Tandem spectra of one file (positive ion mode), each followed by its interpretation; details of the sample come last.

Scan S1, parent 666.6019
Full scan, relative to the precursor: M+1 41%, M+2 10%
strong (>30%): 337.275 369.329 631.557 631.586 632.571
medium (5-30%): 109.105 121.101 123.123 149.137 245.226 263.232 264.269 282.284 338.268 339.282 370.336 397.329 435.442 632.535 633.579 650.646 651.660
Tentative composition C41H80NO5+. Elutes at 6.3 min. CE 20.

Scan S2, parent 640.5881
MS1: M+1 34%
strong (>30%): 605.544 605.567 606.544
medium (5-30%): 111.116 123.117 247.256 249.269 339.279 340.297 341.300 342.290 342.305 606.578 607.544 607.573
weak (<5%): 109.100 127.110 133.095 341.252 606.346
The ion is C39H78NO5+. This scan alone may not settle the call. Elutes at 6.2 min. CE 20.

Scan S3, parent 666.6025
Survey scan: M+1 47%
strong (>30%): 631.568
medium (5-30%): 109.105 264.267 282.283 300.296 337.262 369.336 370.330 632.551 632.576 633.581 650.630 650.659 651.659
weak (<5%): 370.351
Ion C41H80NO5+, likely [M+NH4]+ of C41H76O5; structure open. Likely class: Glycerolipids. Estimated probability 0.80. Elutes at 6.4 min. CE 20.
Fragment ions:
- 264.267 = C18H34N+
- 369.336 = C23H45O3+
- 370.330 = C22H44NO3+
- 631.568 = C41H75O4+

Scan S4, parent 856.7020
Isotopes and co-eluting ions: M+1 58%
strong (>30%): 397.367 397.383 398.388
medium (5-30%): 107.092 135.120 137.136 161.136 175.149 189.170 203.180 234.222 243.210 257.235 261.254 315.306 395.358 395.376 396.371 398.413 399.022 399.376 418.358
Ion C53H94NO7+, likely [M+NH4]+ of C53H90O7; structure open. Likely class: Steroids and steroid derivatives. Estimated probability 0.85. Elutes at 6.2 min. CE 20.
Fragment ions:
- 175.149 = C13H19+
- 203.180 = C15H23+
- 234.222 = C16H28N+
- 243.210 = C18H27+
- 315.306 = C23H39+
- 397.367 = C25H49O3+
- 397.383 = C29H49+
Ranked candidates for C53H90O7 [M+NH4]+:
- CCCCCC=CCC=CCCCCCCCC(=O)OCC1OC(OC2CCC3(C)C(=CCC4C3CCC3(C)C(C(C)CCC(CC)C(C)C)CCC43)C2)C(O)C(O)C1O: 23%
- CCCCCCC=CCC=CCCCCCCCC(=O)OCC1OC(OC2CCC3(C)C(=CCC4C3CCC3(C)C(C(C)CCC(C)C(C)C)CCC43)C2)C(O)C(O)C1O: 4%
- CCCCCCCCCC=CCCCCCCCC(=O)OCC1OC(OC2CCC3(C)C(=CCC4C3CCC3(C)C(C(C)C=CC(C)C(C)C)CCC43)C2)C(O)C(O)C1O: 4%
- not listed: 69%

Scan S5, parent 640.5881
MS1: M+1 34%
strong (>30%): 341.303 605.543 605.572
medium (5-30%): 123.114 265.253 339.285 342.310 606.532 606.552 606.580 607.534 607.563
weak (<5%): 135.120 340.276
The ion is C39H78NO5+. Elutes at 6.2 min. CE 20.

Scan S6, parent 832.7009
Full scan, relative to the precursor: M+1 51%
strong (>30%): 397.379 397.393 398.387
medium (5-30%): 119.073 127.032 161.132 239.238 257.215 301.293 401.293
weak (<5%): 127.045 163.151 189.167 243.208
The ion is C51H94NO7+. Likely class: Steroids and steroid derivatives. Estimated probability 1.00. Elutes at 6.4 min. CE 20.
Fragment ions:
- 161.132 = C12H17+
- 239.238 = C16H31O+
- 243.208 = C18H27+

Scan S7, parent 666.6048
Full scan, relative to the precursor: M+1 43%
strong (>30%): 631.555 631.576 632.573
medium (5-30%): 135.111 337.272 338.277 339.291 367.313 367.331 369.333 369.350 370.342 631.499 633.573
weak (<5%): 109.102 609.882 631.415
The ion is C41H80NO5+. This scan alone may not settle the call. Elutes at 6.3 min. CE 20.

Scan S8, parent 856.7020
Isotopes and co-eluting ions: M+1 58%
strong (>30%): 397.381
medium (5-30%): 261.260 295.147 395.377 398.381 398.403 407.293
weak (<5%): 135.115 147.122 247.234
[M+NH4]+ of C53H90O7; a weak lead is CCCCCC=CCC=CCCCCCCCC(=O)OCC1OC(OC2CCC3(C)C(=CCC4C3CCC3(C)C(C(C)CCC(CC)C(C)C)CCC43)C2)C(O)C(O)C1O or something close to it. Likely class: Steroids and steroid derivatives. Estimated probability 0.52. Elutes at 6.2 min. CE 20.
Fragment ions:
- 261.260 = C19H33+
- 295.147 = C23H19+
- 397.381 = C29H49+
- 398.381 = C28H48N+
- 407.293 = C28H39O2+
Ranked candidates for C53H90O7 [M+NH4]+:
- CCCCCC=CCC=CCCCCCCCC(=O)OCC1OC(OC2CCC3(C)C(=CCC4C3CCC3(C)C(C(C)CCC(CC)C(C)C)CCC43)C2)C(O)C(O)C1O: 52%
- CCCCCCC=CCC=CCCCCCCCC(=O)OCC1OC(OC2CCC3(C)C(=CCC4C3CCC3(C)C(C(C)CCC(C)C(C)C)CCC43)C2)C(O)C(O)C1O: 9%
- CCCCCC=CCC=CCCCCCCCC(=O)OC1C(O)C(CO)OC(OC2CCC3(C)C(=CCC4C3CCC3(C)C(C(C)CCC(CC)C(C)C)CCC43)C2)C1O: 5%
- not listed: 34%

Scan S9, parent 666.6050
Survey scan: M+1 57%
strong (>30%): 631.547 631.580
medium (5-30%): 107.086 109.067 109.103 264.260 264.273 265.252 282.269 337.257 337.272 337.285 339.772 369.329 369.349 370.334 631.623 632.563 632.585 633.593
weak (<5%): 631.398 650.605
Tentative composition C41H80NO5+. Some main peaks are unassigned, so the spectrum may be mixed. Elutes at 6.4 min. CE 20.

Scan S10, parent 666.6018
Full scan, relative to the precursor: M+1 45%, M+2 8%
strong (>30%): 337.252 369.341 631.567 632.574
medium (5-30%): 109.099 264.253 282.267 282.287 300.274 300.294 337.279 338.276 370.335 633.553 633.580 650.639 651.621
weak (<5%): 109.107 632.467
Tentative composition C41H80NO5+. Likely class: Glycerolipids. Estimated probability 0.80. Elutes at 6.3 min. CE 20.
Fragment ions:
- 337.252 = C24H33O+
- 370.335 = C22H44NO3+
- 631.567 = C41H75O4+

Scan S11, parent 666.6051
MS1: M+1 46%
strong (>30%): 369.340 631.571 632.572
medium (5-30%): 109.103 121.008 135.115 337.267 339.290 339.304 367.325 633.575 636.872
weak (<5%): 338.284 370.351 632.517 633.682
Ion C41H80NO5+, likely [M+NH4]+ of C41H76O5; structure open. Likely class: Glycerolipids. This scan alone may not settle the call. Estimated probability 0.92. Elutes at 6.3 min. CE 20.
Fragment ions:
- 135.115 = C10H15+
- 338.284 = C24H36N+
- 339.290 = C21H39O3+
- 339.304 = C25H39+
- 631.571 = C41H75O4+

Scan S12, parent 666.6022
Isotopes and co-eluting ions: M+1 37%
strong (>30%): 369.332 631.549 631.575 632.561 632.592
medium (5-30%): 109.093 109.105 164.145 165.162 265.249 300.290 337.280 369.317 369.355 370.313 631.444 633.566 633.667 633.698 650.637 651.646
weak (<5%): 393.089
The ion is C41H80NO5+. Some main peaks are unassigned, so the spectrum may be mixed. Elutes at 6.3 min. CE 20.

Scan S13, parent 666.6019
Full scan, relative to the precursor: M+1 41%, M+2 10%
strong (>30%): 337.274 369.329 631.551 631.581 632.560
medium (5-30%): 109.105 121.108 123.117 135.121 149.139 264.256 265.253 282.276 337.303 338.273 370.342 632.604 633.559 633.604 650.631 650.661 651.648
Tentative composition C41H80NO5+. Some main peaks are unassigned, so the spectrum may be mixed. Elutes at 6.3 min. CE 20.

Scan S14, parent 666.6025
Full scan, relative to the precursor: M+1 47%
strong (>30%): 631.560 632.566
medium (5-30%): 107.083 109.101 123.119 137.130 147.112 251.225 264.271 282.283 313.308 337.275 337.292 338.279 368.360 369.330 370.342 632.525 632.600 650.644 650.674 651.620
Tentative composition C41H80NO5+. Estimated probability 0.74. Elutes at 6.4 min. CE 20.
Fragment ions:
- 109.101 = C8H13+
- 264.271 = C18H34N+
- 313.308 = C20H41O2+
- 337.275 = C21H37O3+
- 337.292 = C25H37+
- 631.560 = C41H75O4+
- 632.566 = C40H74NO4+

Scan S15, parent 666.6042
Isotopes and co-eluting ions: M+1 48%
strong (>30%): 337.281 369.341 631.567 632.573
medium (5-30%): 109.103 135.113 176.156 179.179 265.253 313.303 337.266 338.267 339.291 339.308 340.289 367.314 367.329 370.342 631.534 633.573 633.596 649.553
Ion C41H80NO5+, likely [M+NH4]+ of C41H76O5; structure open. Likely class: Glycerolipids. Estimated probability 0.85. Elutes at 6.3 min. CE 20.
Fragment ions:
- 109.103 = C8H13+
- 179.179 = C13H23+
- 265.253 = C18H33O+
- 338.267 = C20H36NO3+
- 339.291 = C21H39O3+
- 339.308 = C25H39+
- 631.567 = C41H75O4+

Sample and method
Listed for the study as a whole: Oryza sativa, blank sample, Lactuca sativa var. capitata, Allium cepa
Instrument: Waters Xevo G2 Q-Tof
Sample: organism: Fagopyrum esculentum; tissue: seed
Study: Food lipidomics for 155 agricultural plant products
